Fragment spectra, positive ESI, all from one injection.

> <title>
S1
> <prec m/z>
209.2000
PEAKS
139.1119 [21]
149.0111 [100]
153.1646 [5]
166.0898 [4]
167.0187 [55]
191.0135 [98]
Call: Best ion formula, uncertain: C13H25N2+. A better scan would help confirm this. Some main peaks are unassigned, so the spectrum may be mixed. Elutes at 26.5 min.

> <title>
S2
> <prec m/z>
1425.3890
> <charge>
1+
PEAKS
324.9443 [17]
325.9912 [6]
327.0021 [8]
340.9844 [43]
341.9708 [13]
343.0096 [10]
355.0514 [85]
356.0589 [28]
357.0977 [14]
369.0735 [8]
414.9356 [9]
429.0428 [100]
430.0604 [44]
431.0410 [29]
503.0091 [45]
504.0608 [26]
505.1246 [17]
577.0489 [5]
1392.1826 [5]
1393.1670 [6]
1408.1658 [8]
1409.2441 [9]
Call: Reads as siloxane background ion. A better scan would help confirm this. Elutes at 26.6 min.

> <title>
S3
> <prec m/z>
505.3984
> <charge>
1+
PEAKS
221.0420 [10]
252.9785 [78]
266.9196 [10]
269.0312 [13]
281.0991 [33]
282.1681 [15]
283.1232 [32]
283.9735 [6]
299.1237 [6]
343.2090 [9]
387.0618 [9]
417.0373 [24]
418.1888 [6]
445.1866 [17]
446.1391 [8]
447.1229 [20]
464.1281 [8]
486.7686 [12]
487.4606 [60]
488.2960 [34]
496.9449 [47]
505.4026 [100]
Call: Best ion formula, uncertain: C30H53N2O4+. A better scan would help confirm this. Some main peaks are unassigned, so the spectrum may be mixed. Elutes at 26.7 min.

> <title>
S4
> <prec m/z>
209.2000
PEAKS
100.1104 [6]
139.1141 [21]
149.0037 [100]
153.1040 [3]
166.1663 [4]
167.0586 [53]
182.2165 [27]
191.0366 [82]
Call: Best ion formula, uncertain: C13H25N2+. A better scan would help confirm this. Some main peaks are unassigned, so the spectrum may be mixed. Elutes at 26.8 min.

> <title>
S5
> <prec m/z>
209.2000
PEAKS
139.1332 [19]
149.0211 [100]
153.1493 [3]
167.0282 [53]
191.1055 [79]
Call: Best ion formula, uncertain: C13H25N2+. A better scan would help confirm this. Some main peaks are unassigned, so the spectrum may be mixed. Elutes at 27.2 min.

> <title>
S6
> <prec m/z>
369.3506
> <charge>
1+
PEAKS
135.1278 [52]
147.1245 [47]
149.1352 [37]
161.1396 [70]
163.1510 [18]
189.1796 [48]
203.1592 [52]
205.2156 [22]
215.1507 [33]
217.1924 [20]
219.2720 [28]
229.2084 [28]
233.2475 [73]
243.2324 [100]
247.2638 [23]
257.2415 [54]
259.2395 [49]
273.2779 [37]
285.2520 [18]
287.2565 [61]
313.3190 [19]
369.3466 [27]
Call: The ion is C27H45+. A better scan would help confirm this. Some main peaks are unassigned, so the spectrum may be mixed. Elutes at 27.3 min.

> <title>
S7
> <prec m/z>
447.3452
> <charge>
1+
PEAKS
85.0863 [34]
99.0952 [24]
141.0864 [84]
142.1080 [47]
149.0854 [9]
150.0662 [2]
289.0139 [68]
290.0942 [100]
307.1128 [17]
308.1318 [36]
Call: Best ion formula, uncertain: C28H47O4+. A better scan would help confirm this. Some main peaks are unassigned, so the spectrum may be mixed. Elutes at 27.4 min.

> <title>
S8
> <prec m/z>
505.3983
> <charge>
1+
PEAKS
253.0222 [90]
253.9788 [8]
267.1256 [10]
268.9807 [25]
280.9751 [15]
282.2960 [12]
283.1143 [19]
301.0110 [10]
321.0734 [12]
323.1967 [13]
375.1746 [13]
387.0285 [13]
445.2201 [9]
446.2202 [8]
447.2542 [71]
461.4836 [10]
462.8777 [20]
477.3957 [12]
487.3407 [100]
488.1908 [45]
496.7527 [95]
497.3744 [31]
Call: Best ion formula, uncertain: C30H53N2O4+. A better scan would help confirm this. Some main peaks are unassigned, so the spectrum may be mixed. Elutes at 27.4 min.

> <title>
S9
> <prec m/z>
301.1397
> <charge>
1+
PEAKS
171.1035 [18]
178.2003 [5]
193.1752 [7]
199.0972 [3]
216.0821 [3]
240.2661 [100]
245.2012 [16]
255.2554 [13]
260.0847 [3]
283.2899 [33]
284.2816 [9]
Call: The ion is C16H22NaO4+. This ion alone may not settle the call. Elutes at 27.5 min.

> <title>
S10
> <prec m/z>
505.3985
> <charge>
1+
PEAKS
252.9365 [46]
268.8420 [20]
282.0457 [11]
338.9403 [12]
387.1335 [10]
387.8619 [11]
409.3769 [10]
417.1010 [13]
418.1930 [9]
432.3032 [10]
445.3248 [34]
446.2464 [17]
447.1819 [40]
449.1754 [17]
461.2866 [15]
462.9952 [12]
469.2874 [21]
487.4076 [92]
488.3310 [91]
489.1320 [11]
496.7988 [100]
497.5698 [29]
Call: Best ion formula, uncertain: C30H53N2O4+. A better scan would help confirm this. Some main peaks are unassigned, so the spectrum may be mixed. Elutes at 27.7 min.

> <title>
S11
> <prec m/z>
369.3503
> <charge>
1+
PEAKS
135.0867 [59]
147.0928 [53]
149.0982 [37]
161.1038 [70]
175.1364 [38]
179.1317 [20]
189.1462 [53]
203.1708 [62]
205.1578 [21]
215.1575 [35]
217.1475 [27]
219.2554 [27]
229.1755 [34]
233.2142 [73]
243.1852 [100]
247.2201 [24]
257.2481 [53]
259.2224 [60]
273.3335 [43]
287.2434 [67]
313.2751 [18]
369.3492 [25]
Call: The ion is C27H45+. A better scan would help confirm this. Some main peaks are unassigned, so the spectrum may be mixed. Elutes at 27.8 min.

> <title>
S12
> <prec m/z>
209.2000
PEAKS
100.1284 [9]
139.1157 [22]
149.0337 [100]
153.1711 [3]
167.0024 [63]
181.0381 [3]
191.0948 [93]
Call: The ion is C13H25N2+. A better scan would help confirm this. Some main peaks are unassigned, so the spectrum may be mixed. Elutes at 27.8 min.

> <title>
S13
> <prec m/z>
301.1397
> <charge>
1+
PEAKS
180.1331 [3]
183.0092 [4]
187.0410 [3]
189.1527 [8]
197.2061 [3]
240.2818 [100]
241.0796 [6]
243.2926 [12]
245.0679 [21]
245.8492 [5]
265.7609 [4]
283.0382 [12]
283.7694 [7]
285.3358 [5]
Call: Best ion formula, uncertain: C16H22NaO4+. A better scan would help confirm this. Elutes at 27.8 min.

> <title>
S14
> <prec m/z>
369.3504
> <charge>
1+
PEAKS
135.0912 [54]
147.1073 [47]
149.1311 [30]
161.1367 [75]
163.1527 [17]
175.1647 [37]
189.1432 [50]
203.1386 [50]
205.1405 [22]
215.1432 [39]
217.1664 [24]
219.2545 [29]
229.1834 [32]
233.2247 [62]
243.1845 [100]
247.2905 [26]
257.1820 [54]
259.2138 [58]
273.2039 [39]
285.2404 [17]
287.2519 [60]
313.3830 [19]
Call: The ion is C27H45+. A better scan would help confirm this. Some main peaks are unassigned, so the spectrum may be mixed. Elutes at 27.9 min.

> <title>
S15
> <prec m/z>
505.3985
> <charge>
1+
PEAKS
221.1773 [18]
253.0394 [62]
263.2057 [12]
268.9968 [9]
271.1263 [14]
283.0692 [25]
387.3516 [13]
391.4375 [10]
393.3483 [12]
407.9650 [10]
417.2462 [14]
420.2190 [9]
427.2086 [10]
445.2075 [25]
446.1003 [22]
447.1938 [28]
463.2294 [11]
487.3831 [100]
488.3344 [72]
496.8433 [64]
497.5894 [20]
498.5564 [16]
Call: Best ion formula, uncertain: C30H53N2O4+. A better scan would help confirm this. Elutes at 27.9 min.

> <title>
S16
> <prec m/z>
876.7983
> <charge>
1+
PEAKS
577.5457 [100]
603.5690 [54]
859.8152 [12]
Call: Best ion formula, uncertain: C55H106NO6+. A better scan would help confirm this. Elutes at 28.0 min.
Peak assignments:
- m/z 603.5690 C40H75O3+

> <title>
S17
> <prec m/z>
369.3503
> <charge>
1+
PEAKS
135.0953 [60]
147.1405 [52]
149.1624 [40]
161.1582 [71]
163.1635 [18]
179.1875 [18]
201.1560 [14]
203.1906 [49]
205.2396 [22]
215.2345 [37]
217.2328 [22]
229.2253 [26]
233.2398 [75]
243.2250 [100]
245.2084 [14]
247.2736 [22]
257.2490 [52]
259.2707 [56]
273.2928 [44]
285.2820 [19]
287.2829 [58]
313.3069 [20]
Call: The ion is C27H45+. A better scan would help confirm this. Some main peaks are unassigned, so the spectrum may be mixed. Elutes at 28.1 min.

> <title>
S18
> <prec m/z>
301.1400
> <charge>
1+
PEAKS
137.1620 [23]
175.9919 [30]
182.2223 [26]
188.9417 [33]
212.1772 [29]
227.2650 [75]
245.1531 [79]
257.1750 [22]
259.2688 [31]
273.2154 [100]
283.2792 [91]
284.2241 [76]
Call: The ion is C16H22NaO4+. This ion alone may not settle the call. Elutes at 28.1 min.

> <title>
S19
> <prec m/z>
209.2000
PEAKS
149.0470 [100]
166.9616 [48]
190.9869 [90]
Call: The ion is C13H25N2+. A better scan would help confirm this. Some main peaks are unassigned, so the spectrum may be mixed. Elutes at 28.2 min.

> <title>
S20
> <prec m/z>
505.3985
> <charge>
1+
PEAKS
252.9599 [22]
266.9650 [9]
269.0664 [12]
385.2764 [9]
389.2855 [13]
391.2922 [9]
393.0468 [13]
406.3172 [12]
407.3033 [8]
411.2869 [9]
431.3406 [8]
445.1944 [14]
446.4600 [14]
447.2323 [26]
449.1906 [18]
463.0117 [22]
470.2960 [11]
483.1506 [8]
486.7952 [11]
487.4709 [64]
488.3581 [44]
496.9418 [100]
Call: Best ion formula, uncertain: C30H53N2O4+. A better scan would help confirm this. Some main peaks are unassigned, so the spectrum may be mixed. Elutes at 28.3 min.

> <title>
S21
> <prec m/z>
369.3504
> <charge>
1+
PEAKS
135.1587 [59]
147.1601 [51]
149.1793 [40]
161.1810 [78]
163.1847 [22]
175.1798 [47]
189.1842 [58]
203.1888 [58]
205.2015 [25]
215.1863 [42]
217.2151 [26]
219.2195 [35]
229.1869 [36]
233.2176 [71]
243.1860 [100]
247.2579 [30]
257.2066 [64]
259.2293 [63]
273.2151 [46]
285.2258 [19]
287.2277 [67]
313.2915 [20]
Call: Best ion formula, uncertain: C27H45+. A better scan would help confirm this. Some main peaks are unassigned, so the spectrum may be mixed. Elutes at 28.3 min.

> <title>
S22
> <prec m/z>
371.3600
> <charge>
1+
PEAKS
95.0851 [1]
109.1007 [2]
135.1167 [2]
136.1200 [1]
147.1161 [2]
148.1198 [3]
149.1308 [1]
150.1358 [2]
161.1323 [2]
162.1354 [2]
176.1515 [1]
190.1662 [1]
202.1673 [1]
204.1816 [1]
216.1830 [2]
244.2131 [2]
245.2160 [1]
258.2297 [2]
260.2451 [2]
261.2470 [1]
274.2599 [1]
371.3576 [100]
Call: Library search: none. Formula: undetermined. Small ions: 161.1323 C12H17+, 135.1167 C10H15+, 109.1007 C8H13+, 95.0851 C7H11+. Elutes at 28.4 min.

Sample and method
Mass spectrometer: LTQ Velos ETD
Run type: pooled QC
Method: LC-MS/MS lipidomics, positive mode
Dataset: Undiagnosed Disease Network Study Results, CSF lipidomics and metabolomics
